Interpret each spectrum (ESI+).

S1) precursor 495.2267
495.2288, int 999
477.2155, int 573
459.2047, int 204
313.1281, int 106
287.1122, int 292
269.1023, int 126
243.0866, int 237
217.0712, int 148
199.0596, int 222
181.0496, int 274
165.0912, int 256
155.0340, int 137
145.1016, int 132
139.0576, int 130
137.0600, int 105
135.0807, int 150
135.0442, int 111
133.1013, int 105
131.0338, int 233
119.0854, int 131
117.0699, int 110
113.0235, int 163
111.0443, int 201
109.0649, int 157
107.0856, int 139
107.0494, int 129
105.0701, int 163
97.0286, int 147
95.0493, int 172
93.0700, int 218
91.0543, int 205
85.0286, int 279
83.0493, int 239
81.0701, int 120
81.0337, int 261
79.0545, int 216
Losses from the precursor: H2O to 477.2155, 2 H2O to 459.2047. Low-mass fragments fit 165.0912 C10H13O2+, 155.0340 C7H7O4+, 145.1016 C11H13+, 137.0600 C8H9O2+, 135.0807 C9H11O+, 133.1013 C10H13+, 131.0338 C5H7O4+, 119.0854 C9H11+, 117.0699 C9H9+, 113.0235 C5H5O3+, 111.0443 C6H7O2+, 109.0649 C7H9O+, 107.0856 C8H11+, 107.0494 C7H7O+, 105.0701 C8H9+, 97.0286 C5H5O2+, 95.0493 C6H7O+, 93.0700 C7H9+, 91.0543 C7H7+, 85.0286 C4H5O2+, 83.0493 C5H7O+, 81.0701 C6H9+, 81.0337 C5H5O+, 79.0545 C6H7+. Possible markers: 91.0543 (benzyl or tropylium). Formula candidates: C22H39O10S+ (95% of fragment height). It comes off at 0.9 min.

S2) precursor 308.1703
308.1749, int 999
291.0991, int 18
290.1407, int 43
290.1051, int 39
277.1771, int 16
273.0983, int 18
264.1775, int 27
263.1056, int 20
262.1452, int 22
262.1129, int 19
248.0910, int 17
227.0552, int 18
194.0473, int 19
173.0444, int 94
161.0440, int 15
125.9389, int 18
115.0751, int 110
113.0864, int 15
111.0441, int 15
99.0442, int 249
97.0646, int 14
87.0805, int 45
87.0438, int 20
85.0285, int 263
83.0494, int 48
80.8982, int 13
Low-mass fragments fit 115.0751 C6H11O2+, 99.0442 C5H7O2+, 97.0646 C6H9O+, 87.0805 C5H11O+, 87.0438 C4H7O2+, 85.0285 C4H5O2+, 83.0494 C5H7O+. Formula candidates: C13H26NO7+ (46% of fragment height). It comes off at 1.2 min.

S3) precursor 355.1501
355.1508, int 999 (precursor)
338.1325, int 21
337.1786, int 32
337.1401, int 181 (C16H21N2O6+ loss of H2O)
337.1030, int 68
319.1276, int 173
319.0920, int 38
310.1724, int 15
310.1383, int 27
309.1077, int 29 (C14H17N2O6+ loss of C2H6O)
301.1195, int 31 (C16H17N2O4+ loss of 3 H2O)
293.1499, int 163 (C15H21N2O4+ loss of CH2O3)
292.0834, int 19
291.1290, int 20
291.0988, int 28
281.1136, int 520 (C13H17N2O5+ loss of C3H6O2)
275.1396, int 44 (C15H19N2O3+ loss of CH4O4)
263.1026, int 32 (C13H15N2O4+ loss of C3H8O3)
247.1439, int 24 (C14H19N2O2+)
235.1071, int 116 (C12H15N2O3+)
223.1081, int 36 (C11H15N2O3+)
135.0439, int 14
110.0598, int 14
105.0163, int 14
91.0538, int 15
Ion C16H23N2O7+, likely [M+H]+ of C16H22N2O7; structure open. It comes off at 1.4 min.

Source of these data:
Source given for the study: environmental samples
Instrument: Q Exactive
Study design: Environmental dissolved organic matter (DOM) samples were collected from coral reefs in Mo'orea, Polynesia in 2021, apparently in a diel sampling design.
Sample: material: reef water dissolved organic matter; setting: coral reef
Study: Moorea2021 Diel PearlJam Recharge
MassIVE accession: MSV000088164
